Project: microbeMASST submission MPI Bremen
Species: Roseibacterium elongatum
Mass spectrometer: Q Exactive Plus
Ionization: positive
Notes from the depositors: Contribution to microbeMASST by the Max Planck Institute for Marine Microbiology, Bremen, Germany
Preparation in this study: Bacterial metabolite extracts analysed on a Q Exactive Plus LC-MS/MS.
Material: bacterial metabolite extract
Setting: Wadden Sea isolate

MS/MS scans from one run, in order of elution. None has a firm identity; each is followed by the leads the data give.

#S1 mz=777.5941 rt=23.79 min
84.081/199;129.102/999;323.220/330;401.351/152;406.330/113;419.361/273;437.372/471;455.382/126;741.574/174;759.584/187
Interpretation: Small ions: 129.102 C6H13N2O+, 84.081 C5H10N+. Formula: undetermined. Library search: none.

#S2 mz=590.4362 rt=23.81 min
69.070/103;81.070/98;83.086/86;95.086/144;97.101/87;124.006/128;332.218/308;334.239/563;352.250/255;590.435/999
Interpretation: Small ions: 97.101 C7H13+, 95.086 C7H11+, 83.086 C6H11+, 81.070 C6H9+, 69.070 C5H9+. Formula: undetermined. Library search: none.

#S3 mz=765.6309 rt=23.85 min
59.061/181 C2H7N2+;84.081/147 C5H10N+;101.071/359 C4H9N2O+;102.128/999 C6H16N+;103.131/127;129.102/529 C6H13N2O+;419.361/81 C26H47N2O2+;437.373/179 C26H49N2O3+;455.382/59;747.624/56 C45H83N2O6+ (loss of H2O)
Interpretation: Tentatively CCCCCCCCCCC=CCCCCCCCCCCCCCC(=O)OC(CCCCCC)CCCCCCC(=O)NCC(=O)NC(CO)C(=O)O or a related isomer (C45H84N2O7, [M+H]+).

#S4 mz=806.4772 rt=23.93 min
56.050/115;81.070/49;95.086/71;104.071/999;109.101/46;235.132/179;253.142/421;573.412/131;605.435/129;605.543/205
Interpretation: Small ions: 104.071 C4H10NO2+, 95.086 C7H11+, 56.050 C3H6N+. Formula: undetermined. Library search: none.

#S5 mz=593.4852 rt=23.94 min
84.081/206 C5H10N+;116.070/108 C5H10NO2+;129.102/999 C6H13N2O+;147.112/111 C6H15N2O2+;401.351/132 C26H45N2O+ (loss of C9H20O4);406.330/124 C25H44NO3+ (loss of C10H21NO2);419.362/188 C26H47N2O2+ (loss of C9H18O3);437.372/344 C26H49N2O3+ (loss of C9H16O2);455.382/120 C26H51N2O4+ (loss of C9H14O);593.486/210 C35H65N2O5+ (precursor)
Interpretation: Best ion formula, uncertain: C35H65N2O5+. This ion alone may not settle the call.

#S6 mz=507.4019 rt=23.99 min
57.070/797 C4H9+;67.055/561 C5H7+;69.070/720 C5H9+;71.086/664 C5H11+;81.070/884 C6H9+;83.086/702 C6H11+;95.086/999 C7H11+;97.101/487 C7H13+;109.101/862 C8H13+;121.101/492 C9H13+
Interpretation: Best ion formula, uncertain: C31H55O5+.

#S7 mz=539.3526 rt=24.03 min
76.040/603;95.086/257 C7H11+;138.028/303;139.036/374 C5H8NaO3+;211.058/825 C8H12NaO5+;223.130/524 C11H20NaO3+;267.119/312 C12H20NaO5+;392.251/394;405.260/999 C22H38NaO5+ (loss of C6H14O3);419.275/256 C23H40NaO5+ (loss of C5H12O3)
Interpretation: Best ion formula, uncertain: C28H52NaO8+. This ion alone may not settle the call.

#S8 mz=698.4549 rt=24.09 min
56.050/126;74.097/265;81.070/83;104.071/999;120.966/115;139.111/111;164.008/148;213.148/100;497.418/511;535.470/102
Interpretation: Small ions: 104.071 C4H10NO2+, 81.070 C6H9+, 74.097 C4H12N+. Formula candidates: C36H64N3O10+ (score 0.35, explains 84%). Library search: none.

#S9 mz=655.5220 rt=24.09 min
60.045/195 C2H6NO+;97.101/193 C7H13+;106.050/616 C3H8NO3+;145.060/999 C5H9N2O3+;233.225/280 C17H29+;251.236/302 C17H31O+;280.262/672 C18H34NO+;308.257/384 C19H34NO2+;395.289/361 C22H39N2O4+;413.299/215 C22H41N2O5+
Interpretation: Ion C37H71N2O7+, likely [M+H]+ of C37H70N2O7; structure open.
Chance of each structure for C37H70N2O7 [M+H]+: CC(C)CCCCCCCCCCCC(=O)OC(CCCCCCCCCCCC(C)C)CC(=O)NCC(=O)NC(CO)C(=O)O 0.30; NAGlySer 15:0/17:0, CCCCCCCCCCCCCCC(=O)OC(CCCCCCCC)CCCCCCCC(=O)NCC(=O)NC(CO)C(=O)O 0.03; not listed 0.67

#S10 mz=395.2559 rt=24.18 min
71.086/172 C5H11+;73.065/999 C4H9O+;81.070/182 C6H9+;93.070/206 C7H9+;95.049/169 C6H7O+;109.101/305 C8H13+;119.085/240 C9H11+;121.101/206 C9H13+;145.061/388;157.100/200 C12H13+
Interpretation: Best ion formula, uncertain: C26H35O3+.

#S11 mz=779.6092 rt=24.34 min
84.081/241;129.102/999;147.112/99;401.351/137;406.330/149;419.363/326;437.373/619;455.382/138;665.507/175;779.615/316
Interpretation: Small ions: 147.112 C6H15N2O2+, 129.102 C6H13N2O+, 84.081 C5H10N+. Formula: undetermined. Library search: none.

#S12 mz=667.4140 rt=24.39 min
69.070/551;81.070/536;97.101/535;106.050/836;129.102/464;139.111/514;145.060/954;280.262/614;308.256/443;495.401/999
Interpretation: Small ions: 145.060 C5H9N2O3+, 139.111 C9H15O+, 129.102 C6H13N2O+, 106.050 C3H8NO3+, 97.101 C7H13+, 81.070 C6H9+, 69.070 C5H9+. Formula: undetermined. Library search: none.

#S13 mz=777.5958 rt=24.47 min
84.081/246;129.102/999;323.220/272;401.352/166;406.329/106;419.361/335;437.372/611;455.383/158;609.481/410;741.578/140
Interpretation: Losses from the precursor: 2 H2O to 741.578. Small ions: 129.102 C6H13N2O+, 84.081 C5H10N+. Formula: undetermined. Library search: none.

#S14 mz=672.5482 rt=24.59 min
106.050/897 C3H8NO3+;145.060/998 C5H9N2O3+;184.073/292 C9H12O4+•;233.225/341 C17H29+;251.236/571 C17H31O+;280.262/922 C18H34NO+;308.257/999 C19H34NO2+;326.267/519;395.288/733;413.299/508 C22H41N2O5+
Interpretation: Tentatively CC(C)CCCCCCCCCCCC(=O)OC(CCCCCCCCCCCC(C)C)CC(=O)NCC(=O)NC(CO)C(=O)O or a related isomer (C37H70N2O7, [M+NH4]+). Likely class: Carboxylic acids and derivatives.
Chance of each structure for C37H70N2O7 [M+NH4]+: CC(C)CCCCCCCCCCCC(=O)OC(CCCCCCCCCCCC(C)C)CC(=O)NCC(=O)NC(CO)C(=O)O 0.20; not listed 0.80

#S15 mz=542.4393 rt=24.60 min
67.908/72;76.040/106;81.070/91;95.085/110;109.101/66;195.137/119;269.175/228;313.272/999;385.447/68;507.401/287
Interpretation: Small ions: 109.101 C8H13+, 95.085 C7H11+, 81.070 C6H9+, 76.040 C2H6NO2+. Formula: undetermined. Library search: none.

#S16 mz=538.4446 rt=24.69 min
57.070/156 C4H9+;69.070/149 C5H9+;76.040/999 C2H6NO2+;81.070/183 C6H9+;83.086/145 C6H11+;95.086/253 C7H11+;109.101/212 C8H13+;149.132/179 C11H17+;298.237/255 C17H32NO3+;312.251/138
Interpretation: Tentatively CCCCCC=CCCCCCCCC(=O)OC(CCCCCCC)CCCCCCC(=O)NCC(=O)O or a related isomer (C32H59NO5, [M+H]+). Likely class: Carboxylic acids and derivatives.

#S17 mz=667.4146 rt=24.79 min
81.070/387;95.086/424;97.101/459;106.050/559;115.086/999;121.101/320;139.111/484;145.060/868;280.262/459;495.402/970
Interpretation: Small ions: 145.060 C5H9N2O3+, 121.101 C9H13+, 115.086 C5H11N2O+, 106.050 C3H8NO3+, 97.101 C7H13+, 95.086 C7H11+, 81.070 C6H9+. Formula: undetermined. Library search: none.

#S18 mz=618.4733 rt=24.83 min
95.086/64 C7H11+;109.101/48 C8H13+;124.006/112 C2H6NO3S+;252.268/59 C17H34N+;267.231/344 C17H31O2+;284.257/81 C17H34NO2+;334.240/999 C17H36NO3S+;352.250/92 C17H38NO4S+;376.251/71 C19H38NO4S+;600.463/221 C34H66NO5S+ (loss of H2O)
Interpretation: Ion C34H68NO6S+, likely [M+H]+ of C34H67NO6S; structure open. Likely class: Fatty Acyls.
Chance of each structure for C34H67NO6S [M+H]+: CC(C)CCCCCCCCCCCC(=O)CC(=O)NC(CS(=O)(=O)O)C(O)CCCCCCCCCCCC(C)C (in silico) 0.10; not listed 0.90

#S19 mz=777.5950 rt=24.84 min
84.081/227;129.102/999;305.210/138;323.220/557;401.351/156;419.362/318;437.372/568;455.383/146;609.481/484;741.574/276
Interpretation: Small ions: 129.102 C6H13N2O+, 84.081 C5H10N+. Formula: undetermined. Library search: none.

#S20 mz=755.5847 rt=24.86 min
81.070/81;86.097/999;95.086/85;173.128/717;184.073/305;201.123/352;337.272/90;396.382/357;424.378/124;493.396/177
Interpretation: Small ions: 95.086 C7H11+, 86.097 C5H12N+, 81.070 C6H9+. Formula candidates: C41H79N4O8+ (score 0.22, explains 96%). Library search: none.

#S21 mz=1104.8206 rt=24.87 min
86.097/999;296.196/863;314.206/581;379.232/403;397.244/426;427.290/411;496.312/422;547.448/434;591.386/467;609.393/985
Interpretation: Small ions: 86.097 C5H12N+. Formula: undetermined. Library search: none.

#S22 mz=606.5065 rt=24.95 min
67.055/212 C5H7+;81.070/263 C6H9+;83.086/246 C6H11+;95.086/304 C7H11+;109.101/541 C8H13+;311.257/413 C19H35O3+;334.239/342 C20H32NO3+;465.356/999 C28H49O5+ (loss of C9H19N);588.568/235;606.505/220 C37H68NO5+ (precursor)
Interpretation: Best ion formula, uncertain: C37H68NO5+.

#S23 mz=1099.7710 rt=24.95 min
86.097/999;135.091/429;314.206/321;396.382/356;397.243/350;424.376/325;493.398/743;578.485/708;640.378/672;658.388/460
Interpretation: Small ions: 135.091 C8H11N2+, 86.097 C5H12N+. Formula: undetermined. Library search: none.

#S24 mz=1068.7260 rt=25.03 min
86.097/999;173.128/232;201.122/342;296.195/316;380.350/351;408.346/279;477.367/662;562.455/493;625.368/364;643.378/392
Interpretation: Small ions: 86.097 C5H12N+. Formula: undetermined. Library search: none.

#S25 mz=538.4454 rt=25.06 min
57.070/125 C4H9+;69.070/145 C5H9+;76.040/999 C2H6NO2+;81.070/179 C6H9+;83.086/153 C6H11+;95.086/218 C7H11+;97.101/141 C7H13+;109.101/168 C8H13+;298.237/151 C17H32NO3+;312.252/160 C18H34NO3+
Interpretation: Tentatively CCCCCC=CCCCCCCCC(=O)OC(CCCCCCC)CCCCCCC(=O)NCC(=O)O or a related isomer (C32H59NO5, [M+H]+). Likely class: Carboxylic acids and derivatives.

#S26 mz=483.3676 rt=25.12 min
67.055/393 C5H7+;71.086/293 C5H11+;81.070/327 C6H9+;83.086/278 C6H11+;95.086/284 C7H11+;109.102/999 C8H13+;173.117/428 C9H17O3+;229.143/462 C12H21O4+;277.184/345;311.258/535 C19H35O3+ (loss of C9H16O3)
Interpretation: Ion C28H51O6+, likely [M+H]+ of C28H50O6; structure open.

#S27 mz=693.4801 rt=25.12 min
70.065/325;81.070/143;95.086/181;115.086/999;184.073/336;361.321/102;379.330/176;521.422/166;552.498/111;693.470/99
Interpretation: Small ions: 115.086 C5H11N2O+, 95.086 C7H11+, 81.070 C6H9+, 70.065 C4H8N+. Formula: undetermined. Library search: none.

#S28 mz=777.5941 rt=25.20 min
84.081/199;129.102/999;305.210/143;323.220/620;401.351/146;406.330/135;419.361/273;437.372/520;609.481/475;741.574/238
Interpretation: Small ions: 129.102 C6H13N2O+, 84.081 C5H10N+. Formula: undetermined. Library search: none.

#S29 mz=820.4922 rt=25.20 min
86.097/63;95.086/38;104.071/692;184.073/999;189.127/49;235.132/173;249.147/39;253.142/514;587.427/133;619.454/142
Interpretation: Small ions: 104.071 C4H10NO2+, 86.097 C5H12N+. Formula: undetermined. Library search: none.

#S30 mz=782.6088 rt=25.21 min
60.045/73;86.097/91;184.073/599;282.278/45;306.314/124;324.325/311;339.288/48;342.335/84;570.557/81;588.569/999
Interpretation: Small ions: 86.097 C5H12N+, 60.045 C2H6NO+. Formula: undetermined. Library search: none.
